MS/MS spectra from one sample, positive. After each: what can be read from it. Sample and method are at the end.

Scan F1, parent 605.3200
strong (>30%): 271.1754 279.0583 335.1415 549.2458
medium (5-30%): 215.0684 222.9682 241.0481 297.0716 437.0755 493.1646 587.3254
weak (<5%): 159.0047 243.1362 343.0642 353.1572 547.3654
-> Ion formula C33H51O6P2+; adduct and structure open. This scan alone may not settle the call. Retention time: 1281 s.

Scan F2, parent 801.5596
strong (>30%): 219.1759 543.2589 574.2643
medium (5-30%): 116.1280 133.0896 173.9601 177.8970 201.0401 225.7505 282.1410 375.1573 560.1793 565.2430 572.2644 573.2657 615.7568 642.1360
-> [M+NH4]+ of C48H69N3O6; best candidate, uncertain: Irganox 3114, CC(C)(C)c1cc(Cn2c(=O)n(Cc3cc(C(C)(C)C)c(O)c(C(C)(C)C)c3)c(=O)n(Cc3cc(C(C)(C)C)c(O)c(C(C)(C)C)c3)c2=O)cc(C(C)(C)C)c1O. Retention time: 1283 s.

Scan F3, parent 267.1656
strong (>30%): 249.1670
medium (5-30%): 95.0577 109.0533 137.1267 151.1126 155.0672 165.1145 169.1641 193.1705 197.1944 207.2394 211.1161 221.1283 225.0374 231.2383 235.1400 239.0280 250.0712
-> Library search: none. No formula scored well. Losses from the precursor: CH4O to 235.1400. Low-mass fragments fit 165.1145 C8H13N4+. Retention time: 1281 s.

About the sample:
Organism: Mus musculus
MS platform: LTQ Orbitrap Velos
Preparation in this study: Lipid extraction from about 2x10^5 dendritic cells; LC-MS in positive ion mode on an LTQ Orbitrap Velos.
Material: dendritic cells
Method: lipidomics, positive mode, LTQ Orbitrap Velos
Treatment: mock inoculum
Time: 12 h
Project: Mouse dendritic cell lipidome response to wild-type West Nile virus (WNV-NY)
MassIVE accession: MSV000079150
